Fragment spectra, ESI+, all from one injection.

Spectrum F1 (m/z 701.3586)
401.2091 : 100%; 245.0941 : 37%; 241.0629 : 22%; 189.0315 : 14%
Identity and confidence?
Best ion formula, uncertain: C35H59O10P2+. Estimated probability 0.75. RT = 8.4 min.
Annotated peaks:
  m/z 401.2091 C20H34O6P+
  m/z 245.0941 C11H18O4P+
  m/z 241.0629 C11H14O4P+
  m/z 189.0315 C7H10O4P+

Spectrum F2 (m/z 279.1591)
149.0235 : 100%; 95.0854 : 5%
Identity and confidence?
Tentatively Dibutyl phthalate, CCCCOC(=O)c1ccccc1C(=O)OCCCC or a related isomer (C16H22O4, [M+H]+). Estimated probability 0.51. RT = 8.4 min.
Candidates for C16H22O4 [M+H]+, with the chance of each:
  Dibutyl phthalate, CCCCOC(=O)c1ccccc1C(=O)OCCCC: 0.51
  Diisobutyl phthalate, CC(C)COC(=O)c1ccccc1C(=O)OCC(C)C: 0.07
  MEHP, CCCCC(CC)COC(=O)c1ccccc1C(=O)O: 0.05
  not listed: 0.37
Annotated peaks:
  m/z 149.0235 C8H5O3+ (C8H18O lost)
  m/z 95.0854 C7H11+ (C9H12O4 lost)

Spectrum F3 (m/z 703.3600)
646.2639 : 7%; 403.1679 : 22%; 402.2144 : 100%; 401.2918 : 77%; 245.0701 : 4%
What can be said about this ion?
Best ion formula, uncertain: C35H59O10P2+. The selected precursor is its M+2 isotope peak. RT = 8.5 min

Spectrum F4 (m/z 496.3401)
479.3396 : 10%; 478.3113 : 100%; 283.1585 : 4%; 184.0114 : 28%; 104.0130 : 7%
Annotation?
Composition C24H51NO7P+; not identified further. A better scan would help confirm this. Some main peaks are unassigned, so the spectrum may be mixed. RT = 8.6 min

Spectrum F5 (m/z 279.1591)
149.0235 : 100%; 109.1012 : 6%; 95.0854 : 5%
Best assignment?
Tentatively Dibutyl phthalate, CCCCOC(=O)c1ccccc1C(=O)OCCCC or a related isomer (C16H22O4, [M+H]+). Estimated probability 0.51. RT = 8.7 min.
Candidates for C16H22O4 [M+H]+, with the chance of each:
  Dibutyl phthalate, CCCCOC(=O)c1ccccc1C(=O)OCCCC: 0.51
  Diisobutyl phthalate, CC(C)COC(=O)c1ccccc1C(=O)OCC(C)C: 0.07
  MEHP, CCCCC(CC)COC(=O)c1ccccc1C(=O)O: 0.05
  not listed: 0.37
Annotated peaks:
  m/z 149.0235 C8H5O3+ (C8H18O lost)
  m/z 109.1012 C8H13+ (C8H10O4 lost)
  m/z 95.0854 C7H11+ (C9H12O4 lost)

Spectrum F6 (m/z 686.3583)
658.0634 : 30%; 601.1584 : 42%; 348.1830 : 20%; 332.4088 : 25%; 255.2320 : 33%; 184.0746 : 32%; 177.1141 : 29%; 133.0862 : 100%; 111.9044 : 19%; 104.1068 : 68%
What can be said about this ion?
By mass alone: 133.0862 C6H13O3+, 104.1068 C5H14NO+. Possible markers: 133.0862 (polyethylene glycol unit), 104.1068 (choline). RT = 9.0 min

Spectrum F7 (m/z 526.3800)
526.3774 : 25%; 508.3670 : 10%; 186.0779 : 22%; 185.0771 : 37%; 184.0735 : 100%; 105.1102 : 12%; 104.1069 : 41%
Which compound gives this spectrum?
Best ion formula, uncertain: C26H55NO7P+. The selected precursor is its M+2 isotope peak. Estimated probability 0.85. RT = 9.1 min

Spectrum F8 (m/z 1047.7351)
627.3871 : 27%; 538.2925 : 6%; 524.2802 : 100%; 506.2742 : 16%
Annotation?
Best ion formula, uncertain: C52H109N2O14P2+. Some main peaks are unassigned, so the spectrum may be mixed. RT = 9.1 min

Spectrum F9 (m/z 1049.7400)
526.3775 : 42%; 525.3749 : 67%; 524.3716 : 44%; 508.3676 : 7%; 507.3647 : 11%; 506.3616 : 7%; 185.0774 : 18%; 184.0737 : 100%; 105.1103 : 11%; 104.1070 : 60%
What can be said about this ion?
Best ion formula, uncertain: C52H109N2O14P2+. The selected precursor is its M+2 isotope peak. RT = 9.2 min

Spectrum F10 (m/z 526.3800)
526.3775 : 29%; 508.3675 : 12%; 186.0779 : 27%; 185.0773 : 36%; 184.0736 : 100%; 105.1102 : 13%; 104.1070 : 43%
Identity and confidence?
Best ion formula, uncertain: C26H55NO7P+. The selected precursor is its M+2 isotope peak. Estimated probability 0.83. RT = 9.2 min

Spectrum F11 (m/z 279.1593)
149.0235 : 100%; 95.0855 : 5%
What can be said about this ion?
Tentatively Dibutyl phthalate, CCCCOC(=O)c1ccccc1C(=O)OCCCC or a related isomer (C16H22O4, [M+H]+). Estimated probability 0.52. RT = 9.3 min.
Candidates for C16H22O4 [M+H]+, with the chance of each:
  Dibutyl phthalate, CCCCOC(=O)c1ccccc1C(=O)OCCCC: 0.52
  Diisobutyl phthalate, CC(C)COC(=O)c1ccccc1C(=O)OCC(C)C: 0.07
  MEHP, CCCCC(CC)COC(=O)c1ccccc1C(=O)O: 0.05
  not listed: 0.36
Annotated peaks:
  m/z 149.0235 C8H5O3+ (C8H18O lost)
  m/z 95.0855 C7H11+ (C9H12O4 lost)

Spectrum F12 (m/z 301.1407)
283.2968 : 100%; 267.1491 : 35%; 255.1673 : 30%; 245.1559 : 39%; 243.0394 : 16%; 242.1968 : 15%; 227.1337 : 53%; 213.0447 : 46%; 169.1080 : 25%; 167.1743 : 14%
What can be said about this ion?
Best ion formula, uncertain: C16H22NaO4+. A better scan would help confirm this. Some main peaks are unassigned, so the spectrum may be mixed. RT = 9.5 min

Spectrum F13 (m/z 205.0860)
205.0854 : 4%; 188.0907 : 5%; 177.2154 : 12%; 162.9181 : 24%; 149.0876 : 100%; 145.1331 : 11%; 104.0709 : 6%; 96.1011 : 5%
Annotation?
Best ion formula, uncertain: C12H13O3+. A better scan would help confirm this. Some main peaks are unassigned, so the spectrum may be mixed. RT = 9.6 min

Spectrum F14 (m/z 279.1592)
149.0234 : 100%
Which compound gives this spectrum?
Tentatively Dibutyl phthalate, CCCCOC(=O)c1ccccc1C(=O)OCCCC or a related isomer (C16H22O4, [M+H]+). Estimated probability 0.52. RT = 9.7 min.
Candidates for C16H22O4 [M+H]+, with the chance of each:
  Dibutyl phthalate, CCCCOC(=O)c1ccccc1C(=O)OCCCC: 0.52
  Diisobutyl phthalate, CC(C)COC(=O)c1ccccc1C(=O)OCC(C)C: 0.07
  MEHP, CCCCC(CC)COC(=O)c1ccccc1C(=O)O: 0.05
  not listed: 0.36
Annotated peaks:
  m/z 149.0234 C8H5O3+ (C8H18O lost)

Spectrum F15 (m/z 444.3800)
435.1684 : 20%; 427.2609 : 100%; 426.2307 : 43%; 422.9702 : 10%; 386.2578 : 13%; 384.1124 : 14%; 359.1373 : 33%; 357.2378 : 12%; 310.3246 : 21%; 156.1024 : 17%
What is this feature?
Best ion formula, uncertain: C24H50N3O4+. A better scan would help confirm this. Some main peaks are unassigned, so the spectrum may be mixed. RT = 9.7 min

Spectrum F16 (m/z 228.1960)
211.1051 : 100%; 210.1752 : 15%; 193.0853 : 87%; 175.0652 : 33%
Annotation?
Best ion formula, uncertain: C13H26NO2+. A better scan would help confirm this. Some main peaks are unassigned, so the spectrum may be mixed. RT = 9.8 min

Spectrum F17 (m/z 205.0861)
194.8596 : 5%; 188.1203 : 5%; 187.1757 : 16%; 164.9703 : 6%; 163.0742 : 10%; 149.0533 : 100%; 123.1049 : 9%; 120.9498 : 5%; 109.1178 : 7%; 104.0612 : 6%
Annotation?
Best ion formula, uncertain: C12H13O3+. A better scan would help confirm this. Some main peaks are unassigned, so the spectrum may be mixed. RT = 9.8 min

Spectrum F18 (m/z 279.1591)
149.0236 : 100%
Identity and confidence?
Tentatively Dibutyl phthalate, CCCCOC(=O)c1ccccc1C(=O)OCCCC or a related isomer (C16H22O4, [M+H]+). Estimated probability 0.52. RT = 9.8 min.
Candidates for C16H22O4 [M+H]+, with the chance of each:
  Dibutyl phthalate, CCCCOC(=O)c1ccccc1C(=O)OCCCC: 0.52
  Diisobutyl phthalate, CC(C)COC(=O)c1ccccc1C(=O)OCC(C)C: 0.07
  MEHP, CCCCC(CC)COC(=O)c1ccccc1C(=O)O: 0.05
  not listed: 0.36
Annotated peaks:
  m/z 149.0236 C8H5O3+ (C8H18O lost)

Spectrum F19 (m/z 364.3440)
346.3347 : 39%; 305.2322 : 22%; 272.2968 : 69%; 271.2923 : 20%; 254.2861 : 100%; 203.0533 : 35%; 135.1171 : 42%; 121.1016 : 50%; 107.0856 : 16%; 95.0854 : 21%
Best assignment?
Mass differences fit H2O to 346.3347. By mass alone: 135.1171 C10H15+, 121.1016 C9H13+, 107.0856 C8H11+, 95.0854 C7H11+. RT = 9.9 min

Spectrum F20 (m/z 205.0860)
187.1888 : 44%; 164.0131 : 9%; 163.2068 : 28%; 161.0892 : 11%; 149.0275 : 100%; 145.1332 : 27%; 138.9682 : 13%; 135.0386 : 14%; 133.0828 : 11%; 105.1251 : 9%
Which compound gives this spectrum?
Best ion formula, uncertain: C12H13O3+. A better scan would help confirm this. Some main peaks are unassigned, so the spectrum may be mixed. RT = 10.0 min

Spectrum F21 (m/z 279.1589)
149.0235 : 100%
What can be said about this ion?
Likely formula C16H22O4 ([M+H]+, ion C16H23O4+). Estimated probability 0.90. RT = 10.0 min.
Candidates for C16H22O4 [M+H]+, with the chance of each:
  Dibutyl phthalate, CCCCOC(=O)c1ccccc1C(=O)OCCCC: 0.30
  Octyl hydrogen phthalate, CCCCCCCCOC(=O)c1ccccc1C(=O)O: 0.05
  Diisobutyl phthalate, CC(C)COC(=O)c1ccccc1C(=O)OCC(C)C: 0.05
  not listed: 0.60
Annotated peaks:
  m/z 149.0235 C8H5O3+ (C8H18O lost)

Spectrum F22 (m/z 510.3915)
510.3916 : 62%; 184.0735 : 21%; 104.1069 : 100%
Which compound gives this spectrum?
Likely the lipid LPC O-18:0 (C26H56NO6P, [M+H]+). Estimated probability 0.76. RT = 10.1 min.
Annotated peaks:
  m/z 510.3916 precursor
  m/z 184.0735 C5H15NO4P+
  m/z 104.1069 C5H14NO+

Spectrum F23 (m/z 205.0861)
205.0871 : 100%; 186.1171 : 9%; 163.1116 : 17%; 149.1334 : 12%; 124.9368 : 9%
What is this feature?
Best ion formula, uncertain: C12H13O3+. A better scan would help confirm this. RT = 10.2 min

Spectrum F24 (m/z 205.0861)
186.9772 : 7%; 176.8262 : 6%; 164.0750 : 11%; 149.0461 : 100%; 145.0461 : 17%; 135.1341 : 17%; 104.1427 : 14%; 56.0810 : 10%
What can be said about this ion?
Best ion formula, uncertain: C12H13O3+. A better scan would help confirm this. Some main peaks are unassigned, so the spectrum may be mixed. RT = 10.2 min

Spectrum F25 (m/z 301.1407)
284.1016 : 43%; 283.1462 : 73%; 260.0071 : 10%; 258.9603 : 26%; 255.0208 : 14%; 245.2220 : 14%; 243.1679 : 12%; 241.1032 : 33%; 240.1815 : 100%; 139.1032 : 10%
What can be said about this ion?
Composition C16H22NaO4+; not identified further. Another ion of the same compound would help confirm this. Some main peaks are unassigned, so the spectrum may be mixed. RT = 10.2 min

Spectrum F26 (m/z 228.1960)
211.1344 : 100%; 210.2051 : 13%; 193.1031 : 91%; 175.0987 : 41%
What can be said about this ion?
Composition C13H26NO2+; not identified further. A better scan would help confirm this. Some main peaks are unassigned, so the spectrum may be mixed. RT = 10.3 min

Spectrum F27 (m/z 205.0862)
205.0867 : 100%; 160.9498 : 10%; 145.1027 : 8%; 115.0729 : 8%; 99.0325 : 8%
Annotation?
Best ion formula, uncertain: C12H13O3+. A better scan would help confirm this. RT = 10.4 min

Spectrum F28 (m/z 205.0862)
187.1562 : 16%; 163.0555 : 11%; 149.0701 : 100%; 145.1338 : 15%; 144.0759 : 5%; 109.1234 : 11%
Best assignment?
Best ion formula, uncertain: C12H13O3+. A better scan would help confirm this. Some main peaks are unassigned, so the spectrum may be mixed. RT = 10.4 min

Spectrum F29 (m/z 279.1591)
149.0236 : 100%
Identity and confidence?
Tentatively Dibutyl phthalate, CCCCOC(=O)c1ccccc1C(=O)OCCCC or a related isomer (C16H22O4, [M+H]+). Class: Benzene and substituted derivatives. Estimated probability 0.52. RT = 10.4 min.
Candidates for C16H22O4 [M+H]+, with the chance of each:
  Dibutyl phthalate, CCCCOC(=O)c1ccccc1C(=O)OCCCC: 0.52
  Diisobutyl phthalate, CC(C)COC(=O)c1ccccc1C(=O)OCC(C)C: 0.07
  MEHP, CCCCC(CC)COC(=O)c1ccccc1C(=O)O: 0.05
  not listed: 0.36
Annotated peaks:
  m/z 149.0236 C8H5O3+ (C8H18O lost)

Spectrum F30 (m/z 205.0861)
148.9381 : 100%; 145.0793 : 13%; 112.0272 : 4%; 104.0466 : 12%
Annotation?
Best ion formula, uncertain: C12H13O3+. A better scan would help confirm this. Some main peaks are unassigned, so the spectrum may be mixed. RT = 10.6 min

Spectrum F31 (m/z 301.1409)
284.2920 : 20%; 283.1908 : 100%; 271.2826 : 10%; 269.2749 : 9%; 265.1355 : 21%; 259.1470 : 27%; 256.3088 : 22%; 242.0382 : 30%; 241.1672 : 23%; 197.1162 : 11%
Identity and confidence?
Best ion formula, uncertain: C16H22NaO4+. A better scan would help confirm this. Some main peaks are unassigned, so the spectrum may be mixed. RT = 10.7 min

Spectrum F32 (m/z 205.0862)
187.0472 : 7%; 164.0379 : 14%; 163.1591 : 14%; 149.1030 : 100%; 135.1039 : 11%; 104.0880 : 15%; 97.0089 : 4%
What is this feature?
Best ion formula, uncertain: C12H13O3+. A better scan would help confirm this. Some main peaks are unassigned, so the spectrum may be mixed. RT = 10.8 min

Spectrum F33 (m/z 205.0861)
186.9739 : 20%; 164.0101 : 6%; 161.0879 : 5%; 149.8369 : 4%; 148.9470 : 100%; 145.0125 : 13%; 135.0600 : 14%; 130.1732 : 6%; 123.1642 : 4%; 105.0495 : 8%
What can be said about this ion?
Best ion formula, uncertain: C12H13O3+. A better scan would help confirm this. Some main peaks are unassigned, so the spectrum may be mixed. RT = 11.0 min

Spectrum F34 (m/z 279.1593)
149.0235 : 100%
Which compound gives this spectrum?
Tentatively Dibutyl phthalate, CCCCOC(=O)c1ccccc1C(=O)OCCCC or a related isomer (C16H22O4, [M+H]+). Class: Benzene and substituted derivatives. Estimated probability 0.52. RT = 11.2 min.
Candidates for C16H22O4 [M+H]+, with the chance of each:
  Dibutyl phthalate, CCCCOC(=O)c1ccccc1C(=O)OCCCC: 0.52
  Diisobutyl phthalate, CC(C)COC(=O)c1ccccc1C(=O)OCC(C)C: 0.07
  MEHP, CCCCC(CC)COC(=O)c1ccccc1C(=O)O: 0.05
  not listed: 0.36
Annotated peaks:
  m/z 149.0235 C8H5O3+ (C8H18O lost)

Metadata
Organism or sample type: Homo sapiens
Instrument: LTQ Velos ETD
Material: blood plasma
Clinical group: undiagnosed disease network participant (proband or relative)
Method: LC-MS/MS lipidomics, positive mode
Title: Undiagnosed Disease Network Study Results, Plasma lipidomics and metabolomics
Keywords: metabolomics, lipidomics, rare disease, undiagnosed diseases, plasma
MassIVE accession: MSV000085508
